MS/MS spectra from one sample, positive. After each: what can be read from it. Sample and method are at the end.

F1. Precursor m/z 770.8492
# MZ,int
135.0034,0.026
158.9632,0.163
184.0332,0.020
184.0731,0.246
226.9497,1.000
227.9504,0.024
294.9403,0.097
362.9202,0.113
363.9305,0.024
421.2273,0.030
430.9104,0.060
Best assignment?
Reads as salt cluster ion (C11H7O18F6Na10+). Observed at 673 s.

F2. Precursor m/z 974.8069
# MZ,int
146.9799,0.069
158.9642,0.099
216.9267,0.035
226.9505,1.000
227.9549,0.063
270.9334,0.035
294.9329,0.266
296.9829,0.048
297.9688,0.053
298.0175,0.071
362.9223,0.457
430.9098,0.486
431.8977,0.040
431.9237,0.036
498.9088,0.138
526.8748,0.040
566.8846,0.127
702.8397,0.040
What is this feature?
Reads as salt cluster ion (C14H10O24F6Na13+). This scan alone may not settle the call. Observed at 709 s.

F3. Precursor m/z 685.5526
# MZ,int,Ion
175.1385,0.024,
216.9258,0.046,
226.9510,0.065,
270.9724,0.032,
299.0328,0.024,
317.2059,1.000,C18H30NaO3+
318.1421,0.024,
318.2121,0.175,
346.0251,0.033,
369.3454,0.029,
394.9935,0.024,
421.2399,0.024,
619.2805,0.038,
619.4427,0.037,
619.5350,0.222,C41H72NaO2+ (loss of C4H2O)
620.4663,0.039,
620.5222,0.127,
666.9661,0.025,
What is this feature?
C45H74NaO3+; most likely C45H74O3 as [M+Na]+. No structure assigned. This scan alone may not settle the call. Observed at 658 s.

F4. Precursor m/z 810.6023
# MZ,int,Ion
134.9984,0.059,
146.9840,0.260,C4H4O4P+
158.9645,0.097,
184.0729,1.000,C5H15NO4P+
185.0787,0.090,
200.9516,0.096,
216.9232,0.066,
226.9520,0.246,
270.9740,0.168,
284.9837,0.059,
336.9287,0.070,
404.9209,0.076,
430.9151,0.054,
602.5225,0.070,C35H73NO4P+
623.4927,0.057,
625.4686,0.048,
628.5399,0.052,
751.5495,0.046,
Which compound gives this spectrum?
Probably PC 38:4, C46H84NO8P, as [M+H]+. Observed at 654 s.

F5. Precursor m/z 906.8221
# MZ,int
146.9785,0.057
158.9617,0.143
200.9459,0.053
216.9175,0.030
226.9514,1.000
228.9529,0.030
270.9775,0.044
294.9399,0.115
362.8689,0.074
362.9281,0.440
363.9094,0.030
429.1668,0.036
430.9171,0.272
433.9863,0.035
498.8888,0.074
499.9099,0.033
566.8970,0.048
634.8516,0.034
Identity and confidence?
Reads as salt cluster ion (C13H13O26Na14+). Observed at 669 s.

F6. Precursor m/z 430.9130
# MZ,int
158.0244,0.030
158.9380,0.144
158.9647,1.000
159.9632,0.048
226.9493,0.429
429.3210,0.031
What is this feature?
Likely inorganic or metal-containing ion. Observed at 668 s.

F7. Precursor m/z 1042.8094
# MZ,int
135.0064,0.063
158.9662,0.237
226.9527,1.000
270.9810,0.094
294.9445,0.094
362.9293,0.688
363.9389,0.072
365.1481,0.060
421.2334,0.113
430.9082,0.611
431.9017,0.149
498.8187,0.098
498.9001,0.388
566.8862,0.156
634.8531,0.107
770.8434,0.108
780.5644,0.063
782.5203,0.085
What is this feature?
Reads as salt cluster ion (C15H13O28F3Na15+). Observed at 684 s.

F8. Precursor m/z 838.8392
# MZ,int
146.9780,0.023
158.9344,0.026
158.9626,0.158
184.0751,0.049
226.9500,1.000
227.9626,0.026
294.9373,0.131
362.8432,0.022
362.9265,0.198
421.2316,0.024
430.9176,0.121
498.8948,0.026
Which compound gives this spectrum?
Reads as salt cluster ion (C12H8O20F6Na11+). Observed at 710 s.

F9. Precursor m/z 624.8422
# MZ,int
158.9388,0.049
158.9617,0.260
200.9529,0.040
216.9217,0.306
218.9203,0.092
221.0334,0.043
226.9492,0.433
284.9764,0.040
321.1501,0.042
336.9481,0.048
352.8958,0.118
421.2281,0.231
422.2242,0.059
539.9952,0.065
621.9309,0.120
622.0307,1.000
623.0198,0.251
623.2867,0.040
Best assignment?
Likely inorganic or metal-containing ion. This scan alone may not settle the call. Observed at 665 s.

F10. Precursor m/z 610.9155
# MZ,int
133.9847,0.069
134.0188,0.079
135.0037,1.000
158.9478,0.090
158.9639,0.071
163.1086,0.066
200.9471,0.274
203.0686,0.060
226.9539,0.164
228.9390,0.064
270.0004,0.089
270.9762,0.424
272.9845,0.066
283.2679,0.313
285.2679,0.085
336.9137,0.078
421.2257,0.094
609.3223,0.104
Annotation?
Likely inorganic or metal-containing ion. This scan alone may not settle the call. Observed at 712 s.

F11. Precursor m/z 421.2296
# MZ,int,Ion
120.9661,0.023,
135.0013,0.027,
141.0907,0.072,C8H13O2+
146.9811,0.628,C2H5NaO4P+
147.9865,0.041,
158.9663,0.041,
164.9925,0.033,
203.0445,0.119,
216.9188,0.047,
218.9239,0.045,
221.0534,0.502,C6H15NaO5P+
222.0573,0.043,
226.9504,0.021,
241.1676,0.019,
321.1390,0.768,
322.1472,0.113,
323.1462,0.022,
421.2301,1.000,C18H39NaO7P+ precursor
Identity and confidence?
C18H39NaO7P+; most likely C18H39O7P as [M+Na]+. No structure assigned. Observed at 650 s.
Chance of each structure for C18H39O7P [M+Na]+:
Tri(butoxyethyl)phosphate, CCCCOCCOP(=O)(OCCOCCCC)OCCOCCCC 17%
other 83%

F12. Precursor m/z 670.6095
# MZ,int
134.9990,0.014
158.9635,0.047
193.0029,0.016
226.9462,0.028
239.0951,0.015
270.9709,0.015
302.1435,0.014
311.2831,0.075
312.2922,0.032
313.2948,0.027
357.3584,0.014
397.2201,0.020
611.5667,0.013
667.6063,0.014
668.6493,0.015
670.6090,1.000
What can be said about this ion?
Likely inorganic or metal-containing ion. This scan alone may not settle the call. Observed at 689 s.

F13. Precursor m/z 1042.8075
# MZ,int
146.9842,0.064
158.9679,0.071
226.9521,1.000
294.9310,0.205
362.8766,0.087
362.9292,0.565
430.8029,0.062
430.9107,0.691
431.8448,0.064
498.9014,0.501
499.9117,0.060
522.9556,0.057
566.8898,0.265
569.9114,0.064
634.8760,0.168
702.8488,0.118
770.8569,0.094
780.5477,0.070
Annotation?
Reads as salt cluster ion (C15H13O28F3Na15+). Observed at 715 s.

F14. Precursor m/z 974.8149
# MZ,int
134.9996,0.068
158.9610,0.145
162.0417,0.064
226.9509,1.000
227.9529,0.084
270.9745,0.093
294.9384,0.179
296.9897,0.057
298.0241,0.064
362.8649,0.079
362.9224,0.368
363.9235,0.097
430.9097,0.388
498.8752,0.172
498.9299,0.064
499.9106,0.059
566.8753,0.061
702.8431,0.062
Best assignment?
Tentative composition C63H108NO6+. This scan alone may not settle the call. Some main peaks are unassigned, so the spectrum may be mixed. Observed at 674 s.

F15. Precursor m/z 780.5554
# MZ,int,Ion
134.9968,0.106,
146.9821,1.000,C4H4O4P+
158.9669,0.172,CH4O7P+
184.0728,0.309,C5H15NO4P+
226.9491,0.342,
575.4993,0.214,
576.4954,0.111,C36H66NO4+
577.5300,0.236,
597.4800,0.438,
598.4806,0.132,
599.5014,0.272,C39H67O4+ (loss of C5H12NO4P)
644.5995,0.247,C42H78NO3+ (loss of C2HO5P)
645.6056,0.122,
721.4771,0.301,C41H70O8P+ (loss of C3H9N)
722.4700,0.133,C40H69NO8P+ (loss of C4H10)
723.4719,0.175,
723.5046,0.196,
780.5561,0.389,C44H79NO8P+ precursor
What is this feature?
Probably PC 36:5, C44H78NO8P, as [M+H]+. Observed at 704 s.

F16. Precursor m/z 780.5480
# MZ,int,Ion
134.9942,0.094,
146.9811,1.000,
152.8217,0.090,
158.9640,0.090,
164.9914,0.099,
184.0736,0.353,
226.9528,0.378,
575.4955,0.252,
576.4939,0.110,
577.5245,0.123,C34H74O4P+
597.4474,0.135,
597.4855,0.268,
598.4745,0.130,
599.4965,0.167,
600.5137,0.080,
721.4648,0.140,
723.5016,0.125,C41H72O8P+ (loss of C3H7N)
780.5378,0.210,
Annotation?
Ion formula C44H79NO8P+; adduct and structure open. Observed at 675 s.

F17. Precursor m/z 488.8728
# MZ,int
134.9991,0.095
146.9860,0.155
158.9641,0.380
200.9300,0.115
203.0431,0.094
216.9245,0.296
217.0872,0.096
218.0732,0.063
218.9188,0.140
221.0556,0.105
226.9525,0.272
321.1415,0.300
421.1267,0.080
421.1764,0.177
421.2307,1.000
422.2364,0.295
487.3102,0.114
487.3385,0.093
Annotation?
Likely inorganic or metal-containing ion. Observed at 657 s.

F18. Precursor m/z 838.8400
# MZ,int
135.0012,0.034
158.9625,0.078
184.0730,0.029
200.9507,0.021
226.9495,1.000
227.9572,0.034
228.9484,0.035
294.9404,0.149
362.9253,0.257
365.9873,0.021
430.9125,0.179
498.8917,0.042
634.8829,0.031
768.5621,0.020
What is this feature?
Reads as salt cluster ion (C12H8O20F6Na11+). Observed at 678 s.

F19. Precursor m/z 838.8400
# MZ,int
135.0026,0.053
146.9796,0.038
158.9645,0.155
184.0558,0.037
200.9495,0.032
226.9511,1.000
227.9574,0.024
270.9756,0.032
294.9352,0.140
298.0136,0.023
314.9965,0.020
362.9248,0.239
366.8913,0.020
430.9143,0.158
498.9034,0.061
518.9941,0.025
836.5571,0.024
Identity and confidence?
Reads as salt cluster ion (C12H8O20F6Na11+). Observed at 647 s.

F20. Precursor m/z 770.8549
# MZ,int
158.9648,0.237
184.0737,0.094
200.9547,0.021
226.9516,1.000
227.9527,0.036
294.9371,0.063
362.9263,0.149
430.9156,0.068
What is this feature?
Reads as salt cluster ion (C11H7O18F6Na10+). Observed at 704 s.

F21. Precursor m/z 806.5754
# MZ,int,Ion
135.0018,0.058,
146.9815,0.354,
158.9663,0.046,
184.0680,0.169,
226.9464,0.129,
362.9268,0.037,
601.5205,0.059,C39H69O4+
602.5141,0.040,
623.4901,0.127,
624.5174,0.058,
670.4068,0.037,
670.6074,1.000,
671.5089,0.040,
671.6085,0.417,
672.6093,0.150,
747.4947,0.061,C43H72O8P+ (loss of C3H9N)
748.5002,0.050,
806.5669,0.070,C46H81NO8P+ precursor
Which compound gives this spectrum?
A weak lead: PC 38:6, C46H80NO8P, [M+H]+. This scan alone may not settle the call. Observed at 691 s.

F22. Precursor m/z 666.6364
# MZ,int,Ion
132.9910,0.034,
134.9983,0.059,
158.9630,0.139,
174.9391,0.036,
176.0631,0.035,
200.9513,0.039,
216.9121,0.027,
226.9451,0.210,
260.9525,0.045,
264.2746,0.030,
311.2920,1.000,C20H39O2+
312.2942,0.162,
324.9008,0.029,
362.9138,0.031,
392.8570,0.032,
421.2398,0.042,
649.5950,0.028,
666.6301,0.147,C42H84NO4+ precursor
Which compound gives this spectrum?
Tentative composition C42H84NO4+. Observed at 659 s.
Chance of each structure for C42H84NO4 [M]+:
dimethylbis[2-(octadecanoyloxy)ethyl]azanium, CCCCCCCCCCCCCCCCCC(=O)OCC[N+](C)(C)CCOC(=O)CCCCCCCCCCCCCCCCC 54%
other 46%

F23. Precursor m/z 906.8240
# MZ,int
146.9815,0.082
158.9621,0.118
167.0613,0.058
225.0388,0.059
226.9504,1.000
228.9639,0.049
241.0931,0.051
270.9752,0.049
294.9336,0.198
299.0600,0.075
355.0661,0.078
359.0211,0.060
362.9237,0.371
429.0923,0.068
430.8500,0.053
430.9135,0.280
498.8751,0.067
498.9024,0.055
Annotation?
Reads as salt cluster ion (C13H13O26Na14+). This scan alone may not settle the call. Observed at 701 s.

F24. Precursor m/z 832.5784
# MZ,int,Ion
134.9891,0.127,
135.0063,0.093,
146.9817,0.563,C2H5NaO4P+
158.9635,0.170,
184.0477,0.063,
184.0742,0.179,
200.9501,0.069,
216.9259,0.123,
226.9500,1.000,
270.9749,0.112,
314.9865,0.086,
362.9269,0.126,
627.5297,0.077,
649.4032,0.066,
649.5103,0.303,
650.5089,0.178,
651.5234,0.070,
773.5124,0.237,C43H75NaO8P+ (loss of C3H9N)
Best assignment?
Tentative composition C46H84NNaO8P+. This ion alone may not settle the call. Observed at 651 s.

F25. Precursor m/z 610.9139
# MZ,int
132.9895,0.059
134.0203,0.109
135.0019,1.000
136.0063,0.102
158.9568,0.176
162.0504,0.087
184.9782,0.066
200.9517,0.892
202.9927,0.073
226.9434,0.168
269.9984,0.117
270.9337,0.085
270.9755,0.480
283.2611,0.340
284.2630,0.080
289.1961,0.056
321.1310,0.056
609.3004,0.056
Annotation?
Likely inorganic or metal-containing ion. This scan alone may not settle the call. Observed at 678 s.

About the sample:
Source given for the study: animalia
MS platform: maXis
Preparation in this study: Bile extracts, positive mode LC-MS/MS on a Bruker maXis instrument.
Material: bile
Method: positive mode LC-MS/MS, maXis
Study: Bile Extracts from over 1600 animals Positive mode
Keywords: Bile Acids, Animals, Bile Salts
Accession: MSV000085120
